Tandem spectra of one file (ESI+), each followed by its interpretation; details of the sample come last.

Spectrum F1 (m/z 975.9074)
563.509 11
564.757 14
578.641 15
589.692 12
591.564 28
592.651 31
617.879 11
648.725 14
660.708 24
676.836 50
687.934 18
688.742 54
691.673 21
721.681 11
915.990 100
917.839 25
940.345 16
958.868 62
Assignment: Tentative composition C61H119N2O6+. Another ion of the same compound would help confirm this. RT = 1777 s

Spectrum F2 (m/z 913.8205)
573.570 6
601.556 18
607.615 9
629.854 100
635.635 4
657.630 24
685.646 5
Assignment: Composition C57H110NaO6+; not identified further. A better scan would help confirm this. Some main peaks are unassigned, so the spectrum may be mixed. RT = 1778 s

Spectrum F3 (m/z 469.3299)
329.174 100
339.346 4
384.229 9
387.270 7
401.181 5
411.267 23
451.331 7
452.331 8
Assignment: Tentative composition C28H46NaO4+. Class: Benzene and substituted derivatives. RT = 1782 s.
Peak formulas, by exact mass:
  329.174: C18H26NaO4+

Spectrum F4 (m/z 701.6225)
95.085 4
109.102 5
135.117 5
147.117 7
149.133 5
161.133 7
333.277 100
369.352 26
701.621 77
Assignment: A weak lead: CE 20:1, C47H82O2, [M+Na]+. RT = 1782 s.
Peak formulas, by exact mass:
  701.621: precursor
  369.352: C27H45+
  333.277: C20H38NaO2+
  161.133: C12H17+
  149.133: C11H17+
  147.117: C11H15+
  135.117: C10H15+
  109.102: C8H13+
  95.085: C7H11+

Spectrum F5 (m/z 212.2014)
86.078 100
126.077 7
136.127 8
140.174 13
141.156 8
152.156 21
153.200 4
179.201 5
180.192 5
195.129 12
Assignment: Tentative composition C13H26NO+. Some main peaks are unassigned, so the spectrum may be mixed. RT = 1784 s

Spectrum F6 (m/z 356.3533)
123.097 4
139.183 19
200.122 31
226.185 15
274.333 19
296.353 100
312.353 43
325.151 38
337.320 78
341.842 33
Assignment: Tentative composition C22H46NO2+. Some main peaks are unassigned, so the spectrum may be mixed. RT = 1786 s

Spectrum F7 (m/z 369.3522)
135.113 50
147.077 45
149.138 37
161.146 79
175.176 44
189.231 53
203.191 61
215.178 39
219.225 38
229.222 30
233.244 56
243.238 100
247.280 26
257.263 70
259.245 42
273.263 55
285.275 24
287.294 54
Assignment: Composition C27H45+; not identified further. A better scan would help confirm this. Some main peaks are unassigned, so the spectrum may be mixed. RT = 1788 s

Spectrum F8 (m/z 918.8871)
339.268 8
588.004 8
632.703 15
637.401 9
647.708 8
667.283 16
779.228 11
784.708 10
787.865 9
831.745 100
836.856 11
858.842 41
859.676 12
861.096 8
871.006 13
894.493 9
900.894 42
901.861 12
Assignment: Tentative composition C59H116NO5+. A better scan would help confirm this. RT = 1791 s

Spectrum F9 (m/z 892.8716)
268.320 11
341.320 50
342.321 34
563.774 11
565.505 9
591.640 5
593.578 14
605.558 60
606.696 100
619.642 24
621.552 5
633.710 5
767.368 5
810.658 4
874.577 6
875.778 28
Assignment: Tentative composition C57H114NO5+. RT = 1793 s

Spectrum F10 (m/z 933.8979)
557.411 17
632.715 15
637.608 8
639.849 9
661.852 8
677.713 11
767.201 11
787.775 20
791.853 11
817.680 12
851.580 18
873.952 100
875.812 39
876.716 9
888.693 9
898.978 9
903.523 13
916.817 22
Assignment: Tentative composition C59H117N2O5+. Another ion of the same compound would help confirm this. RT = 1796 s

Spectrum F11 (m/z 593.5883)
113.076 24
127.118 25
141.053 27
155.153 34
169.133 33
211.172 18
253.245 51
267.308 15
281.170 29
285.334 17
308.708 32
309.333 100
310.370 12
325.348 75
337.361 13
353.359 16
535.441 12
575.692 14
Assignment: Tentative composition C39H77O3+. A better scan would help confirm this. Some main peaks are unassigned, so the spectrum may be mixed. RT = 1796 s

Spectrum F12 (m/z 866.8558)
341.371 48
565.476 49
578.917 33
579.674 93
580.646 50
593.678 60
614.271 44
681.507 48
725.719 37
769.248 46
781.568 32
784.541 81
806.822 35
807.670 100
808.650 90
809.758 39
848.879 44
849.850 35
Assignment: Tentative composition C55H112NO5+. A better scan would help confirm this. RT = 1797 s

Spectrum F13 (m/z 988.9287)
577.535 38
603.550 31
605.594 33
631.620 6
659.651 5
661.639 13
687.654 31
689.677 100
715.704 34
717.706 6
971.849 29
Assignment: Composition C63H122NO6+; not identified further. A better scan would help confirm this. RT = 1798 s

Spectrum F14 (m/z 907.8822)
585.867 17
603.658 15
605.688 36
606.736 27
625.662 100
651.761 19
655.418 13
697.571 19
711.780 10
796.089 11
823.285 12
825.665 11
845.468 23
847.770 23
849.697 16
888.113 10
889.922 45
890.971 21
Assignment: Tentative composition C57H115N2O5+. Another ion of the same compound would help confirm this. RT = 1799 s

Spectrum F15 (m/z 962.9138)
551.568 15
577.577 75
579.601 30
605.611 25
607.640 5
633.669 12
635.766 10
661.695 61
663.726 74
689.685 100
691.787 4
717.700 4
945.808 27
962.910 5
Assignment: Tentative composition C61H120NO6+. RT = 1800 s

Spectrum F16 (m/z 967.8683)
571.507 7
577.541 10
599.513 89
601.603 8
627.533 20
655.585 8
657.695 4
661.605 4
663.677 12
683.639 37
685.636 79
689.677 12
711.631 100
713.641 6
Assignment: Tentative composition C61H116NaO6+. RT = 1803 s.
Peak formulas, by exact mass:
  711.631: C45H84NaO4+
  685.636: C42H85O6+
  657.695: C46H89O+
  627.533: C39H72NaO4+
  571.507: C36H68NaO3+

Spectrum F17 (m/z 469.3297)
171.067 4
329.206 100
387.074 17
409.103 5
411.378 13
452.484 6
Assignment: Tentative composition C28H46NaO4+. A better scan would help confirm this. RT = 1804 s

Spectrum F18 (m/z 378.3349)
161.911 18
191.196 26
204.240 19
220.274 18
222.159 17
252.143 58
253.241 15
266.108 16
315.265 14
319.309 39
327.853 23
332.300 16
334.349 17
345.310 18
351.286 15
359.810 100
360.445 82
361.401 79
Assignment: Composition C22H45NNaO2+; not identified further. Another ion of the same compound would help confirm this. Some main peaks are unassigned, so the spectrum may be mixed. RT = 1805 s

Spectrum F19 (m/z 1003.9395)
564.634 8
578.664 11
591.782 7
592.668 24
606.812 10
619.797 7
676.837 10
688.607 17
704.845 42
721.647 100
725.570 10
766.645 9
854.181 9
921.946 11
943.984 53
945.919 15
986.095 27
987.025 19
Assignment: Tentative composition C63H123N2O6+. Another ion of the same compound would help confirm this. RT = 1806 s

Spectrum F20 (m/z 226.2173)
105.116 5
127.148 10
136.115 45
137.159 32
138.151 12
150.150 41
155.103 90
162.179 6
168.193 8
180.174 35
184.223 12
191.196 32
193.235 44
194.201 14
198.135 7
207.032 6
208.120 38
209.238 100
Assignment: Tentative composition C14H28NO+. A better scan would help confirm this. Some main peaks are unassigned, so the spectrum may be mixed. RT = 1807 s

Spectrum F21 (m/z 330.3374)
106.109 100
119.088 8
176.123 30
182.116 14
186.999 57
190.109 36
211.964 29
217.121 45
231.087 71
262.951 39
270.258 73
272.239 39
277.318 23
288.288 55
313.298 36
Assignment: Tentative composition C20H44NO2+. Some main peaks are unassigned, so the spectrum may be mixed. RT = 1812 s

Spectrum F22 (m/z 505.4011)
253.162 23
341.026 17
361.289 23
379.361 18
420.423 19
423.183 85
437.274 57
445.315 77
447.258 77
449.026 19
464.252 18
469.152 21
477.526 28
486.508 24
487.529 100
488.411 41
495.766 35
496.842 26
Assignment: Tentative composition C30H53N2O4+. A better scan would help confirm this. Some main peaks are unassigned, so the spectrum may be mixed. RT = 1813 s

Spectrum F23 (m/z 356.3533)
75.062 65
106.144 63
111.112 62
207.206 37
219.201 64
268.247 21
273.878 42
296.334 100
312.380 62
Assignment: Composition C22H46NO2+; not identified further. Some main peaks are unassigned, so the spectrum may be mixed. RT = 1814 s

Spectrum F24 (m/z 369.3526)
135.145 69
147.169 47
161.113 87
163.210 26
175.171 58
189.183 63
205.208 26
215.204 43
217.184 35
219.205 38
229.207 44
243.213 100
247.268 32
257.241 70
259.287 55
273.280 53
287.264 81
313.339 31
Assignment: Tentative composition C27H45+. Some main peaks are unassigned, so the spectrum may be mixed. RT = 1815 s

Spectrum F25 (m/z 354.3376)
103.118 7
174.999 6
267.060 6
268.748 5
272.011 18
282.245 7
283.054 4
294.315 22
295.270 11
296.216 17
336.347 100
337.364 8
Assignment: Tentative composition C22H44NO2+. Some main peaks are unassigned, so the spectrum may be mixed. RT = 1818 s

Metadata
Organism or sample type: Homo sapiens
Mass spectrometer: LTQ Orbitrap Velos
Time: 48 h
Strain: HEK293T
Treatment: viral protein N plasmid
Material: cells
Project: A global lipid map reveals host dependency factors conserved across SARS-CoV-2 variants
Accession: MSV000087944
